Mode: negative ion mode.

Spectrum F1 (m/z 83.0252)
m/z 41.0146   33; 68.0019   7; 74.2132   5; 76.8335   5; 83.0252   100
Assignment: Ion C3H3N2O-, likely [M-H]- of C3H4N2O; structure open. RT 911 s. Collision energy 77.
Possible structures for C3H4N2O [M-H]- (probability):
- N-cyanoacetamide, CC(=O)NC#N 39%
- other 61%
Peaks:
- 68.0019 C2N2O-•
- 83.0252 precursor

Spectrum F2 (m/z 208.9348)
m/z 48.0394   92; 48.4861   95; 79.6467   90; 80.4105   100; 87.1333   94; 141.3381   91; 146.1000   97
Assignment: Tentative composition C2H6ClO5S2-. Another ion of the same compound would help confirm this. Much of the strong signal is not assigned to this ion. RT 911 s. Collision energy 77.

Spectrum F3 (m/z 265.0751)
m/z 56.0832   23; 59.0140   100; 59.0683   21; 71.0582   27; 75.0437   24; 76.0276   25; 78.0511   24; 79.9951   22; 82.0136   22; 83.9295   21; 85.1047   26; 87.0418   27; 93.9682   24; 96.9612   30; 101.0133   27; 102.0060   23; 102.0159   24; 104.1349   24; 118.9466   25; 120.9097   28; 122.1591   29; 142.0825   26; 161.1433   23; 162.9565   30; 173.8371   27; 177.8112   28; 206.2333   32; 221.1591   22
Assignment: Tentative composition C10H17O6S-. A better scan would help confirm this. Much of the strong signal is not assigned to this ion. RT 911 s. Collision energy 77.

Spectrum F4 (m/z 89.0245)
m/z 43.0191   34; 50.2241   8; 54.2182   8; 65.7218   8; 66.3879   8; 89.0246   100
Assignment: Composition C3H5O3-; not identified further. A better scan would help confirm this. RT 911 s. Collision energy 77.
Peaks:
- 43.0191 C2H3O-
- 89.0246 precursor

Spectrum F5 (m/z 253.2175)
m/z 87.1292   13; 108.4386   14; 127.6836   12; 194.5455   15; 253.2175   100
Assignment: Composition C16H29O2-; not identified further. A better scan would help confirm this. RT 912 s. Collision energy 77.

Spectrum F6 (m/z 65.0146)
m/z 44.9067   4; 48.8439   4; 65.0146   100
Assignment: Composition C3HN2-; not identified further. A better scan would help confirm this. RT 912 s. Collision energy 77.

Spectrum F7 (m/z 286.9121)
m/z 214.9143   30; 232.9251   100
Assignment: Likely inorganic or metal-containing ion. A better scan would help confirm this. RT 912 s. Collision energy 77.

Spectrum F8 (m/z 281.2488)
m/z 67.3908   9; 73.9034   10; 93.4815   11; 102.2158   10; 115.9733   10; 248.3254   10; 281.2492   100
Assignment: Composition C18H33O2-; not identified further. A better scan would help confirm this. RT 913 s. Collision energy 77.

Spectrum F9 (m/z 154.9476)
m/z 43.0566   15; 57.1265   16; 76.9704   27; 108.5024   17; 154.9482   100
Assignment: Tentative composition C2H3O4S2-. A better scan would help confirm this. The spectrum may be mixed. RT 913 s. Collision energy 77.

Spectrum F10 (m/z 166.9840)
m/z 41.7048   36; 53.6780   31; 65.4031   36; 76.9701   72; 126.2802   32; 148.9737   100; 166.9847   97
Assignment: Likely inorganic or metal-containing ion. RT 913 s. Collision energy 77.

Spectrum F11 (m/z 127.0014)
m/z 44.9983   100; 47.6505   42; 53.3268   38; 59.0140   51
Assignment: Probably not a sample metabolite as such: salt cluster ion, C3H4O4Na-. RT 913 s. Collision energy 77.

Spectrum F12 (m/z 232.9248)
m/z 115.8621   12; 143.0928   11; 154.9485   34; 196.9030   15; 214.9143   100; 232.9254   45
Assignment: Likely inorganic or metal-containing ion. RT 913 s. Collision energy 77.

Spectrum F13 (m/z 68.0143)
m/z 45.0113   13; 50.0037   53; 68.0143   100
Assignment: Ion C3H2NO-, likely [M-H]- of C3H3NO; structure open. RT 913 s. Collision energy 77.
Peaks:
- 50.0037 C3N-
- 68.0143 precursor

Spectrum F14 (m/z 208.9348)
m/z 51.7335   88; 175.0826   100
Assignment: Tentative composition C2H6ClO5S2-. Another ion of the same compound would help confirm this. Much of the strong signal is not assigned to this ion. RT 915 s. Collision energy 77.

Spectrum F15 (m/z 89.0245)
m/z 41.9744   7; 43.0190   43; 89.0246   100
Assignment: Composition C3H5O3-; not identified further. A better scan would help confirm this. RT 915 s. Collision energy 77.
Peaks:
- 43.0190 C2H3O-
- 89.0246 precursor

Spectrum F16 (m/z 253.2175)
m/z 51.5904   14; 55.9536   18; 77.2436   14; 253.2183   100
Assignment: Composition C16H29O2-; not identified further. A better scan would help confirm this. RT 915 s. Collision energy 77.

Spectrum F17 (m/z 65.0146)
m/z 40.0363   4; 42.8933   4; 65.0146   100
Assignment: Tentative composition C3HN2-. A better scan would help confirm this. RT 916 s. Collision energy 77.

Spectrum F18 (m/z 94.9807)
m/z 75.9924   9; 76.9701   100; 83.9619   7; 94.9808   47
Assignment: Ion CH3O3S-, likely [M-H]- of CH4O3S; structure open. RT 916 s. Collision energy 77.
Possible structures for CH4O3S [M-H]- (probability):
- Methanesulfonic acid, CS(=O)(=O)O 25%
- C=S(=O)(O)O 6%
- hydroxymethanesulfinic acid, O=S(O)CO 4%
- other 65%
Peaks:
- 76.9701 CHO2S-
- 94.9808 precursor

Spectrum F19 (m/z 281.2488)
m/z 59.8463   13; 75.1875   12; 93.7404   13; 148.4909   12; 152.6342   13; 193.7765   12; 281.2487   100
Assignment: Composition C18H33O2-; not identified further. A better scan would help confirm this. RT 916 s. Collision energy 77.

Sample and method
Acquired on: Thermo Orbitrap Exploris 240
This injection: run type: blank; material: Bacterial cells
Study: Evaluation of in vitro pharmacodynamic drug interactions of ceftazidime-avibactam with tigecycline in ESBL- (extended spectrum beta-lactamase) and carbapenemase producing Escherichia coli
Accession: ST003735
